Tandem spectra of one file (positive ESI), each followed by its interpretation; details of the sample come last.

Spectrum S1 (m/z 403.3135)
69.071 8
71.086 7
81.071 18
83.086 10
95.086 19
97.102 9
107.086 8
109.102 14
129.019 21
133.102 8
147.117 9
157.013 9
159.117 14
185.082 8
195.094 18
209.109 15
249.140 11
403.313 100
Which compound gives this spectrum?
By mass alone: 133.102 C10H13+, 109.102 C8H13+, 107.086 C8H11+, 97.102 C7H13+, 95.086 C7H11+, 83.086 C6H11+, 81.071 C6H9+, 71.086 C5H11+, 69.071 C5H9+. Formula: undetermined. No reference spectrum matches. Observed at 1046 s.

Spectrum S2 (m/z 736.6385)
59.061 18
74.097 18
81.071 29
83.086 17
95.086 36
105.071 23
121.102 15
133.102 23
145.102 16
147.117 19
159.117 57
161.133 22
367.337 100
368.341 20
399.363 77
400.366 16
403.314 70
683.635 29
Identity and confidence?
By mass alone: 159.117 C12H15+, 133.102 C10H13+, 121.102 C9H13+, 105.071 C8H9+, 95.086 C7H11+, 83.086 C6H11+, 81.071 C6H9+, 74.097 C4H12N+, 59.061 C2H7N2+. Formula: undetermined. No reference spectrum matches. Observed at 1048 s.

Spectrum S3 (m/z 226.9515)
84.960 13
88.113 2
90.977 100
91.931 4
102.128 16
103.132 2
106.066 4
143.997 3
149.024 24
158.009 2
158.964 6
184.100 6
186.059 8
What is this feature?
Probably not a sample metabolite as such: salt cluster ion, C3HO4F3Na3+. Observed at 1056 s.

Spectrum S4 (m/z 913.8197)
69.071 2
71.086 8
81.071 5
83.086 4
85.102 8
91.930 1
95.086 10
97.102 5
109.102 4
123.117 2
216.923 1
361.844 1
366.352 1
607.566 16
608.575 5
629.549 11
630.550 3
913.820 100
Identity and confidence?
Best ion formula, uncertain: C57H110NaO6+. Observed at 1059 s.
Assigned peaks: m/z 69.071 C5H9+; m/z 71.086 C5H11+; m/z 81.071 C6H9+; m/z 83.086 C6H11+; m/z 85.102 C6H13+; m/z 95.086 C7H11+; m/z 97.102 C7H13+; m/z 109.102 C8H13+; m/z 123.117 C9H15+; m/z 629.549 C39H74NaO4+; m/z 913.820 C57H110NaO6+ (precursor)

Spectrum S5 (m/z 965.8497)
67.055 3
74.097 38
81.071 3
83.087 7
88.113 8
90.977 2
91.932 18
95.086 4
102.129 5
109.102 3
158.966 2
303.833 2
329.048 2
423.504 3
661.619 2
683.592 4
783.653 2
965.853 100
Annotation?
Composition C61H114NaO6+; not identified further. This ion alone may not settle the call. Observed at 1061 s.

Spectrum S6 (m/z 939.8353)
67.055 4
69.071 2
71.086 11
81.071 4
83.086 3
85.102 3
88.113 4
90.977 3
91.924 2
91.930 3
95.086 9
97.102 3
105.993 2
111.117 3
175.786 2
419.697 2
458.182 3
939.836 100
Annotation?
Tentatively the lipid HexCer 50:2;O2 (C56H107NO8, [M+NH4]+). This scan alone may not settle the call. Observed at 1061 s.
Assigned peaks: m/z 67.055 C5H7+; m/z 69.071 C5H9+; m/z 71.086 C5H11+; m/z 81.071 C6H9+; m/z 83.086 C6H11+; m/z 85.102 C6H13+; m/z 88.113 C5H14N+; m/z 95.086 C7H11+; m/z 97.102 C7H13+; m/z 111.117 C8H15+; m/z 939.836 C56H111N2O8+ (precursor)

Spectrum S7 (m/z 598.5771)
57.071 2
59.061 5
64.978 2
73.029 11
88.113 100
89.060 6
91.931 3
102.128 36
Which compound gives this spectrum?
Best ion formula, uncertain: C37H76NO4+. Observed at 1063 s.
Assigned peaks: m/z 73.029 C3H5O2+

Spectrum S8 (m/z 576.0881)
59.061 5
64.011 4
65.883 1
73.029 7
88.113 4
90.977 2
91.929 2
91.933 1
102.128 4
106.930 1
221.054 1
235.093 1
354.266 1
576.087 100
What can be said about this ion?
By mass alone: 102.128 C6H16N+, 88.113 C5H14N+, 73.029 C3H5O2+, 59.061 C2H7N2+. Formula: undetermined. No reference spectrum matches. Observed at 1063 s.

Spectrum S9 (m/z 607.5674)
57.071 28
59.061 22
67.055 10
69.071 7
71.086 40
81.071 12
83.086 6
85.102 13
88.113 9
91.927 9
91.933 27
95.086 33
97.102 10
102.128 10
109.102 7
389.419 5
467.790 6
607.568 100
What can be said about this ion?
Likely formula C39H76O5 ([M+H-H2O]+, ion C39H75O4+). Observed at 1063 s.
Assigned peaks: m/z 57.071 C4H9+; m/z 67.055 C5H7+; m/z 69.071 C5H9+; m/z 71.086 C5H11+; m/z 81.071 C6H9+; m/z 83.086 C6H11+; m/z 85.102 C6H13+; m/z 95.086 C7H11+; m/z 97.102 C7H13+; m/z 109.102 C8H13+; m/z 389.419 C28H53+; m/z 607.568 C39H75O4+ (precursor)

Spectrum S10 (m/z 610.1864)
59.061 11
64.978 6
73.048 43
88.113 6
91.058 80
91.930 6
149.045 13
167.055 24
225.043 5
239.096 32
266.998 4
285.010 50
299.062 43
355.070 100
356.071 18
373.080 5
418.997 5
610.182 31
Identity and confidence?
Reads as siloxane background ion. Observed at 1064 s.

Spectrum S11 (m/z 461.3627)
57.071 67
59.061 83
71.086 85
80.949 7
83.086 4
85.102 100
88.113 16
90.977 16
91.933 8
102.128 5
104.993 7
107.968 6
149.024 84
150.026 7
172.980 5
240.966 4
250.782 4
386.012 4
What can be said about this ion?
Tentatively 2-O-(8-methylnonyl) 1-O-undecyl benzene-1,2-dicarboxylate, CCCCCCCCCCCOC(=O)c1ccccc1C(=O)OCCCCCCCC(C)C or a related isomer (C29H48O4, [M+H]+). This scan alone may not settle the call. Observed at 1065 s.
Assigned peaks: m/z 57.071 C4H9+; m/z 71.086 C5H11+; m/z 83.086 C6H11+; m/z 85.102 C6H13+; m/z 149.024 C8H5O3+

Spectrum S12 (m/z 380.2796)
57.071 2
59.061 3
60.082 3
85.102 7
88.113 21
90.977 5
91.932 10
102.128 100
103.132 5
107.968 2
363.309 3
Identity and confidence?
Formula candidates: C22H38NO4+ (score 0.56, explains 65%). If C22H38NO4+: assigned ions: 102.128 C6H16N+, 88.113 C5H14N+, 85.102 C6H13+. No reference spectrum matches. Observed at 1065 s.

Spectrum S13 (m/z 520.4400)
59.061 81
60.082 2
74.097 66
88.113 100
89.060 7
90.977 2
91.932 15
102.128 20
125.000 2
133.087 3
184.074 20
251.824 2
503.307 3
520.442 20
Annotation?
By mass alone: 102.128 C6H16N+, 89.060 C4H9O2+, 88.113 C5H14N+, 74.097 C4H12N+, 59.061 C2H7N2+. Formula: undetermined. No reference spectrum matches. Observed at 1067 s.

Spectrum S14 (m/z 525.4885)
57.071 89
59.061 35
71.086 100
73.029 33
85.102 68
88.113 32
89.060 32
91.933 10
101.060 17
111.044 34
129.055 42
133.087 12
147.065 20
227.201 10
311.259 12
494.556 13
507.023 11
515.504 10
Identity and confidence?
Best ion formula, uncertain: C33H65O4+. This scan alone may not settle the call. Observed at 1070 s.
Assigned peaks: m/z 57.071 C4H9+; m/z 71.086 C5H11+; m/z 73.029 C3H5O2+; m/z 85.102 C6H13+; m/z 101.060 C5H9O2+; m/z 111.044 C6H7O2+; m/z 129.055 C6H9O3+; m/z 147.065 C6H11O4+; m/z 227.201 C14H27O2+; m/z 311.259 C19H35O3+

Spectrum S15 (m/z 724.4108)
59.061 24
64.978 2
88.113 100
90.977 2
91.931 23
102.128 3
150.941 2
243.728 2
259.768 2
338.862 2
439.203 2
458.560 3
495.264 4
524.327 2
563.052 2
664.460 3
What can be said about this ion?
By mass alone: 88.113 C5H14N+, 59.061 C2H7N2+. Formula: undetermined. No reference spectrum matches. Observed at 1073 s.

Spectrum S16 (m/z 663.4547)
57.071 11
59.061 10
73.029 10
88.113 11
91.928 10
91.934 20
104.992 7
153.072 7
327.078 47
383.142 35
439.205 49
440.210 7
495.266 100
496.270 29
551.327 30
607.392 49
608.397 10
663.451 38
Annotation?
[M+H]+ of C42H63O4P; probably Tris(2,4-di-tert-butylphenyl)phosphate, CC(C)(C)c1ccc(OP(=O)(Oc2ccc(C(C)(C)C)cc2C(C)(C)C)Oc2ccc(C(C)(C)C)cc2C(C)(C)C)c(C(C)(C)C)c1 or a near isomer. Observed at 1074 s.
Structure candidates for C42H63O4P [M+H]+, most likely first: Tris(2,4-di-tert-butylphenyl)phosphate, CC(C)(C)c1ccc(OP(=O)(Oc2ccc(C(C)(C)C)cc2C(C)(C)C)Oc2ccc(C(C)(C)C)cc2C(C)(C)C)c(C(C)(C)C)c1 (43%); none of these (57%)
Assigned peaks: m/z 57.071 C4H9+; m/z 153.072 C12H9+; m/z 327.078 C18H16O4P+; m/z 383.142 C22H24O4P+; m/z 439.205 C26H32O4P+; m/z 495.266 C30H40O4P+; m/z 551.327 C34H48O4P+; m/z 607.392 C38H56O4P+; m/z 663.451 C42H64O4P+ (precursor)

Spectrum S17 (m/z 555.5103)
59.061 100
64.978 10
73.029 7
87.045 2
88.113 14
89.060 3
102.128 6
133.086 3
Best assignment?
Best ion formula, uncertain: C33H67N2O4+. This ion alone may not settle the call. Observed at 1076 s.
Assigned peaks: m/z 59.061 C2H7N2+; m/z 73.029 C3H5O2+; m/z 88.113 C5H14N+; m/z 102.128 C6H16N+

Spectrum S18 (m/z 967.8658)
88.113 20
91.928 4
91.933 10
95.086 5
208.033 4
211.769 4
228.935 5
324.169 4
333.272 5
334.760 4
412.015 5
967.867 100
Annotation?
Composition C61H116NaO6+; not identified further. This ion alone may not settle the call. Observed at 1077 s.

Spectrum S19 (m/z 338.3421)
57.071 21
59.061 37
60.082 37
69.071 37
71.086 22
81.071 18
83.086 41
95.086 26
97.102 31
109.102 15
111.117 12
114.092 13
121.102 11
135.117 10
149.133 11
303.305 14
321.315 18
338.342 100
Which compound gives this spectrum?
Likely formula C22H43NO ([M+H]+, ion C22H44NO+). Observed at 1080 s.
Assigned peaks: m/z 57.071 C4H9+; m/z 60.082 C3H10N+; m/z 69.071 C5H9+; m/z 71.086 C5H11+; m/z 81.071 C6H9+; m/z 83.086 C6H11+; m/z 95.086 C7H11+; m/z 97.102 C7H13+; m/z 109.102 C8H13+; m/z 111.117 C8H15+; m/z 114.092 C6H12NO+; m/z 121.102 C9H13+; m/z 135.117 C10H15+; m/z 149.133 C11H17+; m/z 303.305 C22H39+; m/z 321.315 C22H41O+; m/z 338.342 C22H44NO+ (precursor)

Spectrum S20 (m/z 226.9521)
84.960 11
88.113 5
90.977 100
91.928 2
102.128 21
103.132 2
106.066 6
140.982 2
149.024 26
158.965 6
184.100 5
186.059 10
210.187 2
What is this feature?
Probably not a sample metabolite as such: salt cluster ion, C3HO4F3Na3+. Observed at 1081 s.

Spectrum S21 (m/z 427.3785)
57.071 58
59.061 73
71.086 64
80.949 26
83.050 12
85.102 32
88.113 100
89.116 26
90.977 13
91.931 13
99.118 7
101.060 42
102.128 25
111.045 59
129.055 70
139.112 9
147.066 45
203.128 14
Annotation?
Best ion formula, uncertain: C26H51O4+. This scan alone may not settle the call. Observed at 1083 s.
Structure candidates for C26H50O4 [M+H]+, most likely first: bis(8-methylnonyl) hexanedioate, CC(C)CCCCCCCOC(=O)CCCCC(=O)OCCCCCCCC(C)C (10%); didecyl hexanedioate, CCCCCCCCCCOC(=O)CCCCC(=O)OCCCCCCCCCC (4%); bis(2-propylheptyl) hexanedioate, CCCCCC(CCC)COC(=O)CCCCC(=O)OCC(CCC)CCCCC (3%); none of these (83%)
Assigned peaks: m/z 57.071 C4H9+; m/z 71.086 C5H11+; m/z 83.050 C5H7O+; m/z 85.102 C6H13+; m/z 99.118 C7H15+; m/z 101.060 C5H9O2+; m/z 111.045 C6H7O2+; m/z 129.055 C6H9O3+; m/z 139.112 C9H15O+; m/z 147.066 C6H11O4+; m/z 203.128 C10H19O4+

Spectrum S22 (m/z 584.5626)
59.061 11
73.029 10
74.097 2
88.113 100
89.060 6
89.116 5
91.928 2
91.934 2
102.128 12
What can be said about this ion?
By mass alone: 102.128 C6H16N+, 89.060 C4H9O2+, 88.113 C5H14N+, 73.029 C3H5O2+. Formula candidates: C36H74NO4+ (score 0.61, explains 60%). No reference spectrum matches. Observed at 1087 s.

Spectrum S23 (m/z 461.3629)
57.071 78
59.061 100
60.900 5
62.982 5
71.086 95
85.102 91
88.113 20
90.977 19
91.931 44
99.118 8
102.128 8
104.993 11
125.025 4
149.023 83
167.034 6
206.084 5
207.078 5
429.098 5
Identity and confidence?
Composition C29H49O4+; not identified further. This scan alone may not settle the call. Observed at 1087 s.
Assigned peaks: m/z 57.071 C4H9+; m/z 71.086 C5H11+; m/z 85.102 C6H13+; m/z 99.118 C7H15+; m/z 125.025 C6H5O3+; m/z 149.023 C8H5O3+; m/z 167.034 C8H7O4+

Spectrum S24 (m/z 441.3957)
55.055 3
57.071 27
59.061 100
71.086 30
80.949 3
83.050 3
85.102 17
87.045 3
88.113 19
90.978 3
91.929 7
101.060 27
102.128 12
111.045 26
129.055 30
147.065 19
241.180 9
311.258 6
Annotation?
Likely formula C27H52O4 ([M+H]+, ion C27H53O4+). Observed at 1090 s.
Structure candidates for C27H52O4 [M+H]+, most likely first: CCCCCCCCCCCCCOC(=O)CCCCC(=O)OCCCCCCCC (in silico) (14%); none of these (86%)
Assigned peaks: m/z 57.071 C4H9+; m/z 71.086 C5H11+; m/z 85.102 C6H13+; m/z 101.060 C5H9O2+; m/z 111.045 C6H7O2+; m/z 129.055 C6H9O3+; m/z 147.065 C6H11O4+; m/z 241.180 C14H25O3+; m/z 311.258 C19H35O3+

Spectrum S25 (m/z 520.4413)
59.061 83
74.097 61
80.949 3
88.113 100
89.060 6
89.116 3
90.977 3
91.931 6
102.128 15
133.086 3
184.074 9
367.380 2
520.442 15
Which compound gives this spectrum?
By mass alone: 102.128 C6H16N+, 89.060 C4H9O2+, 88.113 C5H14N+, 74.097 C4H12N+, 59.061 C2H7N2+. Formula: undetermined. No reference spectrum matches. Observed at 1100 s.

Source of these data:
Sample origin: Homo sapiens
MS platform: Q-Exactive
Preparation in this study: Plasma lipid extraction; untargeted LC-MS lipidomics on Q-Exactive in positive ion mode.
Material: plasma
Clinical group: normal control
Method: positive mode LC-MS, Q-Exactive
Project: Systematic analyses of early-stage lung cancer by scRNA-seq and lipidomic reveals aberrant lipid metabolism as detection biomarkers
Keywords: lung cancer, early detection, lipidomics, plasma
